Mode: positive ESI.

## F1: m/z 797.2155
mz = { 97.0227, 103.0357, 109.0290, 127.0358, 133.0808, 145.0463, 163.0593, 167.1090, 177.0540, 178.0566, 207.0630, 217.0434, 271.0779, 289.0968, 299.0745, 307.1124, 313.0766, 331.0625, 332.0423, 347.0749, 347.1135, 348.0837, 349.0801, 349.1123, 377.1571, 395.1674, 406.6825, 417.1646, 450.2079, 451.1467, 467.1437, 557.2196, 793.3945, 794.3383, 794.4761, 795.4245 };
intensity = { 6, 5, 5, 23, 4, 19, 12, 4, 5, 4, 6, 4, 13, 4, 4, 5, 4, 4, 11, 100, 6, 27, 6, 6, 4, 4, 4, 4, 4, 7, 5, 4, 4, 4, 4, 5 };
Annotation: Ion formula probably C35H41O21+. Eluted at 3.3 min.
Peaks: 451.1467 C18H27O13+ | 395.1674 C20H27O8+ | 349.1123 C14H21O10+ | 347.1135 C18H19O7+ | 347.0749 C17H15O8+ | 307.1124 C23H15O+ | 271.0779 C12H15O7+ | 207.0630 C11H11O4+ | 177.0540 C10H9O3+ | 163.0593 C6H11O5+ | 109.0290 C6H5O2+

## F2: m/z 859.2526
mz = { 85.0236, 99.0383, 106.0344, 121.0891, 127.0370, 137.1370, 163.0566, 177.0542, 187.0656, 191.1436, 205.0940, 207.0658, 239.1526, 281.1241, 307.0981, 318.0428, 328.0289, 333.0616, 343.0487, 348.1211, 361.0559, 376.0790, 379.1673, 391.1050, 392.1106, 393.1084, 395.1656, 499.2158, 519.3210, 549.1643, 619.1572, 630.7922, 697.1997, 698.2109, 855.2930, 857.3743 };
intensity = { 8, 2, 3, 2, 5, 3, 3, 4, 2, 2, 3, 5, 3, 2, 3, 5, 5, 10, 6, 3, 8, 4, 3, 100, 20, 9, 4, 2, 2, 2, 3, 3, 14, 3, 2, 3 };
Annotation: C37H47O23+; most likely C37H46O23 as [M+H]+. No structure assigned. Eluted at 3.3 min.
Peaks: 391.1050 C12H23O14+ | 361.0559 C17H13O9+ | 343.0487 C10H15O13+ | 333.0616 C16H13O8+ | 207.0658 C11H11O4+ | 177.0542 C10H9O3+ | 127.0370 C6H7O3+

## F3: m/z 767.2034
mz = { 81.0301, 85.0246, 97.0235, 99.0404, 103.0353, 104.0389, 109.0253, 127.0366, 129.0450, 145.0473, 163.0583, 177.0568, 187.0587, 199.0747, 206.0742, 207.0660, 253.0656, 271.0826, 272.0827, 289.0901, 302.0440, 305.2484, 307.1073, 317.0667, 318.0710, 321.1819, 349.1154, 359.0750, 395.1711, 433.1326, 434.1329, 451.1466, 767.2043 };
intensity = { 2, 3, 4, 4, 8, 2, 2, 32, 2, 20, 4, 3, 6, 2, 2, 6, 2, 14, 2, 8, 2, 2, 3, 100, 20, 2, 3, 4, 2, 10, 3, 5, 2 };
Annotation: C34H39O20+; most likely C34H38O20 as [M+H]+. No structure assigned. Eluted at 3.3 min.
Ranked candidates for C34H38O20 [M+H]+: COc1cc(-c2oc3cc(O)cc(O)c3c(=O)c2OC2OC(COC(=O)CC(C)(O)CC(=O)O)C(O)C(O)C2OC2OC(C)C(=O)C(O)C2O)ccc1O (in silico), p=0.11 | something else, p=0.89
Peaks: 767.2043 C34H39O20+ precursor | 451.1466 C18H27O13+ | 433.1326 C18H25O12+ | 317.0667 C16H13O7+ | 289.0901 C12H17O8+ | 271.0826 C12H15O7+ | 207.0660 C11H11O4+ | 187.0587 C8H11O5+

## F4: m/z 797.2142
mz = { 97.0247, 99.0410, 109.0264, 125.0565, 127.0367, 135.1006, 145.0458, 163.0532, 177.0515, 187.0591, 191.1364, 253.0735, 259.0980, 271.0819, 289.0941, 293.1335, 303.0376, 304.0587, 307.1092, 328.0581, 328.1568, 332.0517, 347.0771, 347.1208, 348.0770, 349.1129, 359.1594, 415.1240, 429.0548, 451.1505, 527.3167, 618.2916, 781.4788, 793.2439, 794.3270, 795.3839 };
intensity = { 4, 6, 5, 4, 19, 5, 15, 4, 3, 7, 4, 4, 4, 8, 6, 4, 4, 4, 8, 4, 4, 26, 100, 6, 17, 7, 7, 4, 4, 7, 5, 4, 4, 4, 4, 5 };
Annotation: Ion formula probably C35H41O21+. Eluted at 3.3 min.
Peaks: 415.1240 C18H23O11+ | 359.1594 C24H23O3+ | 349.1129 C14H21O10+ | 347.0771 C17H15O8+ | 307.1092 C23H15O+ | 293.1335 C23H17+ | 271.0819 C12H15O7+ | 187.0591 C8H11O5+ | 135.1006 C6H15O3+

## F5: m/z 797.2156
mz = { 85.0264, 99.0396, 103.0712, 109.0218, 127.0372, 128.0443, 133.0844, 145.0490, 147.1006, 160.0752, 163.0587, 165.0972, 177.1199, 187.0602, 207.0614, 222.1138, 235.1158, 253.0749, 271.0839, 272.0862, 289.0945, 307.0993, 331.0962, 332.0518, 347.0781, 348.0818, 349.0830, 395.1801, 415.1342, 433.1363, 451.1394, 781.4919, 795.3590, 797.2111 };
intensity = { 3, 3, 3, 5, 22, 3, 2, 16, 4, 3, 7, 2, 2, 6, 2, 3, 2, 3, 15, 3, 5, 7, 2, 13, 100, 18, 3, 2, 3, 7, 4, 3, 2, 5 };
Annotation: C35H41O21+; most likely C35H40O21 as [M+H]+. No structure assigned. Eluted at 3.3 min.
Peaks: 797.2111 C35H41O21+ precursor | 433.1363 C18H25O12+ | 307.0993 C12H19O9+ | 187.0602 C8H11O5+ | 163.0587 C6H11O5+ | 145.0490 C6H9O4+ | 127.0372 C6H7O3+

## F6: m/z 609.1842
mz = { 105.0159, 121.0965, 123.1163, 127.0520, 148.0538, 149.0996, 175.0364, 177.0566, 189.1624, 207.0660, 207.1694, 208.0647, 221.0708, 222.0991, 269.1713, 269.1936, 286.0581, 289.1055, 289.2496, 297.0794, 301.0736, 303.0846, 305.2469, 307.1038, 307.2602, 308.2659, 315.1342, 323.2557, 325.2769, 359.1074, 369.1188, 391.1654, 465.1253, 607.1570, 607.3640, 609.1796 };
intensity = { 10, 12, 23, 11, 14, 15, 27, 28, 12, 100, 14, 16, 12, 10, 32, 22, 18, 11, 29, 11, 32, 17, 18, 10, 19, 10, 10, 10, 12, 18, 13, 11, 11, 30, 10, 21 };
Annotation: Composition C28H33O15+; not identified further. This scan alone may not settle the call. Eluted at 3.4 min.

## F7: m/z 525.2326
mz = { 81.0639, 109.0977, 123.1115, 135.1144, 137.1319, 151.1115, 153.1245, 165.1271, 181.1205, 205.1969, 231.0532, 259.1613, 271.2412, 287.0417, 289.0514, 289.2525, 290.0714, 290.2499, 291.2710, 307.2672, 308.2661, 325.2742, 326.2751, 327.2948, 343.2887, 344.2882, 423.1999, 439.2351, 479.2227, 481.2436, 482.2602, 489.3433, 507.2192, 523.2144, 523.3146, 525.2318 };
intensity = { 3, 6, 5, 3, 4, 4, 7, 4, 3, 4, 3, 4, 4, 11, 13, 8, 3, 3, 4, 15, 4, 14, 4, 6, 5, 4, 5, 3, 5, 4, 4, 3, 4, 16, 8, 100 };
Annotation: Ion formula probably C24H38NaO11+. This scan alone may not settle the call. Eluted at 3.4 min.

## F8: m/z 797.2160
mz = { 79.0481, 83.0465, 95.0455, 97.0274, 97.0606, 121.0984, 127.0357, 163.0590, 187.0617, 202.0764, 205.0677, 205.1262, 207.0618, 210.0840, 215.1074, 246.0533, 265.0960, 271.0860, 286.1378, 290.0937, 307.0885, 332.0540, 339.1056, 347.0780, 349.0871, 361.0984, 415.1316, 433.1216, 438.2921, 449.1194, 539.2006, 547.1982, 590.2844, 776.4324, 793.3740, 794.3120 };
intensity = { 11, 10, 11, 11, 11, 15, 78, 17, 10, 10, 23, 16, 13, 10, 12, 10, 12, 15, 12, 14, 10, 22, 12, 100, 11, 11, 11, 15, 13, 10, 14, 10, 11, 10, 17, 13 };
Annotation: C35H41O21+; most likely C35H40O21 as [M+H]+. No structure assigned. This scan alone may not settle the call. Eluted at 3.4 min.
Peaks: 539.2006 C33H31O7+ | 449.1194 C25H21O8+ | 433.1216 C32H17O2+ | 415.1316 C29H19O3+ | 339.1056 C16H19O8+ | 307.0885 C8H19O12+ | 215.1074 C14H15O2+ | 163.0590 C6H11O5+ | 97.0274 C5H5O2+

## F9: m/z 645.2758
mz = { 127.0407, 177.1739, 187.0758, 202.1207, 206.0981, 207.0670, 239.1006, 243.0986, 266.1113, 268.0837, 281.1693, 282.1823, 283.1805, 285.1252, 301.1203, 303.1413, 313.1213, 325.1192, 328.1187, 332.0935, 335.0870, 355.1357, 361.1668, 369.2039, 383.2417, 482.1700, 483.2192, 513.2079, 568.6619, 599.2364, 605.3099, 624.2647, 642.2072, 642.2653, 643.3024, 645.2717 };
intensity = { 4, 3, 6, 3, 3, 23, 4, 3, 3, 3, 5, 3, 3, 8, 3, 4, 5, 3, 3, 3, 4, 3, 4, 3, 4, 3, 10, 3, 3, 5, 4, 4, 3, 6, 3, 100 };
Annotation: Neutral losses: C2H6O to 599.2364, C6H10O5 to 483.2192. Eluted at 3.4 min.

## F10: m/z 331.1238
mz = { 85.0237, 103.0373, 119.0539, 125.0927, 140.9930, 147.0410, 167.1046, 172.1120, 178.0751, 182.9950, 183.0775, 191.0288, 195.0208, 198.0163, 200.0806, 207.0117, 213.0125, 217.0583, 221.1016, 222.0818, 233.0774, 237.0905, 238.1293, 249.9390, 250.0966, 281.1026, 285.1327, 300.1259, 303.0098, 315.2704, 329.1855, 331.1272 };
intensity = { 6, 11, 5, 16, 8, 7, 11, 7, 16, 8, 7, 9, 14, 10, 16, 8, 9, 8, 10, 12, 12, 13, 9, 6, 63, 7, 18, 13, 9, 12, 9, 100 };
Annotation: Small ions: 172.1120 C12H14N+, 103.0373 C4H7O3+. Eluted at 3.4 min.

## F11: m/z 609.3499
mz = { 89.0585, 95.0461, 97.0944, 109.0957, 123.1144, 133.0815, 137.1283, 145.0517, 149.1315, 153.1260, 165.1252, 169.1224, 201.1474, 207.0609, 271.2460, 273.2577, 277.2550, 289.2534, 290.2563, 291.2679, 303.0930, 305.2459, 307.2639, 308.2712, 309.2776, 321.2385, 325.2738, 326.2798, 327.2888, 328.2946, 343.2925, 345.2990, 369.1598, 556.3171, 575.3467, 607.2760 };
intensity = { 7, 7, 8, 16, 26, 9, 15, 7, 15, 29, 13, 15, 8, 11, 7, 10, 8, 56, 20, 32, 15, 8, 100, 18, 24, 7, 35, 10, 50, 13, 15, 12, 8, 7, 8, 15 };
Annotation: Small ions: 89.0585 C4H9O2+. Eluted at 3.5 min.

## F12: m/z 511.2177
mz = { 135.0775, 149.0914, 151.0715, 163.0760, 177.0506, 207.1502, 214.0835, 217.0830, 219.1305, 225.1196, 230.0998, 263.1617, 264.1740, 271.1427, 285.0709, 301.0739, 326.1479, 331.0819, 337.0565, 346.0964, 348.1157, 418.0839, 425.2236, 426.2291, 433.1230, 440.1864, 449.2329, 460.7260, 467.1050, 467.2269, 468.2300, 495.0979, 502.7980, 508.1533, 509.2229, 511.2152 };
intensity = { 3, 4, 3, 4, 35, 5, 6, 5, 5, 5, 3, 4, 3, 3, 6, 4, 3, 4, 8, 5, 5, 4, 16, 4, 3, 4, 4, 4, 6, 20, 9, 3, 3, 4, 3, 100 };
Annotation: Ion formula probably C23H36NaO11+. This scan alone may not settle the call. Eluted at 3.5 min.

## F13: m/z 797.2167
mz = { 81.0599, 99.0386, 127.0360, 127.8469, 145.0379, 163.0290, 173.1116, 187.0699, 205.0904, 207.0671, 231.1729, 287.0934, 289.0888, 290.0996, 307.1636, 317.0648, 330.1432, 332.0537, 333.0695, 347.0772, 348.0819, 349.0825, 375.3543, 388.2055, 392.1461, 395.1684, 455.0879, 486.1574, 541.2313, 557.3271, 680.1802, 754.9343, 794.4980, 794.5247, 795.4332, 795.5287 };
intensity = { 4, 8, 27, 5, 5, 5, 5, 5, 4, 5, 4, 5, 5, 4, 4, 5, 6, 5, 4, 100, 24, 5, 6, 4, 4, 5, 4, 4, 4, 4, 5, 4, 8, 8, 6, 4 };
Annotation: Ion formula probably C35H41O21+. This scan alone may not settle the call. Eluted at 3.5 min.
Peaks: 455.0879 C12H23O18+ | 395.1684 C20H27O8+ | 347.0772 C17H15O8+ | 317.0648 C16H13O7+ | 289.0888 C12H17O8+ | 287.0934 C9H19O10+ | 231.1729 C16H23O+

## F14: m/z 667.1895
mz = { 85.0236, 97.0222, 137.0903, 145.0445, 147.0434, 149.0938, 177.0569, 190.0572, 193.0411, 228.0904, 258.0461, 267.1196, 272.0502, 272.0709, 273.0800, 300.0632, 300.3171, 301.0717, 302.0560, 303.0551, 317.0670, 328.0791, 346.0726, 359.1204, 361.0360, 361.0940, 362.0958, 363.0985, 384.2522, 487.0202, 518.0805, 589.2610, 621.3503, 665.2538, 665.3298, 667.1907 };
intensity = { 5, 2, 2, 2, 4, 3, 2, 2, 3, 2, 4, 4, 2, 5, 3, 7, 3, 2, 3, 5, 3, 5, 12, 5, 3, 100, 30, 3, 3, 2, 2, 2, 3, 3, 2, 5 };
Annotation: [M+H]+ of C30H34O17; a weak lead is COc1cc(-c2cc(=O)c3c(O)c(OC)c(O)c(OC)c3o2)ccc1OC1OC(COC(=O)CC(C)(O)CC(=O)O)C(O)C(O)C1O or something close to it. Likely class: Flavonoids. Eluted at 3.5 min.
Ranked candidates for C30H34O17 [M+H]+: COc1cc(-c2cc(=O)c3c(O)c(OC)c(OC4OC(COC(=O)CC(C)(O)CC(=O)O)C(O)C(O)C4O)c(OC)c3o2)ccc1O, p=0.13 | COc1cc(-c2cc(=O)c3c(O)c(OC)c(O)c(OC)c3o2)ccc1OC1OC(COC(=O)CC(C)(O)CC(=O)O)C(O)C(O)C1O, p=0.09 | COc1cc(-c2cc(=O)c3c(O)c(OC)c(OC4OC(COC(=O)CC(C)(O)CC(=O)O)C(O)C(O)C4O)cc3o2)cc(OC)c1O (in silico), p=0.07 | something else, p=0.71
Peaks: 667.1907 C30H35O17+ precursor | 359.1204 C12H23O12+ | 303.0551 C8H15O12+ | 147.0434 C9H7O2+

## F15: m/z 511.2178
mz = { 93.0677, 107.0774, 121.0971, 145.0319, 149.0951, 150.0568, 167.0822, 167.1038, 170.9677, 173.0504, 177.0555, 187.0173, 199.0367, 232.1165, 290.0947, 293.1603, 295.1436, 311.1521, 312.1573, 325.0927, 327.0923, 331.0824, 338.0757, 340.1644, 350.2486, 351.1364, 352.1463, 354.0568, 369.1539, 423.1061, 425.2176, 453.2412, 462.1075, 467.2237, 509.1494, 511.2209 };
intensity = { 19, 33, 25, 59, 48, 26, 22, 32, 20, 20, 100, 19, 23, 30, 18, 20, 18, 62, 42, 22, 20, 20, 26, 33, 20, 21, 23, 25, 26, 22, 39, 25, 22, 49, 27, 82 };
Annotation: Neutral losses: CO2 to 467.2237, C3H2O3 to 425.2176. Eluted at 3.5 min.

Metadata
Organism: Citrus sinensis
Instrument: maXis 4G
This injection: material: leaf; extract: ethanol (100%)
Dataset: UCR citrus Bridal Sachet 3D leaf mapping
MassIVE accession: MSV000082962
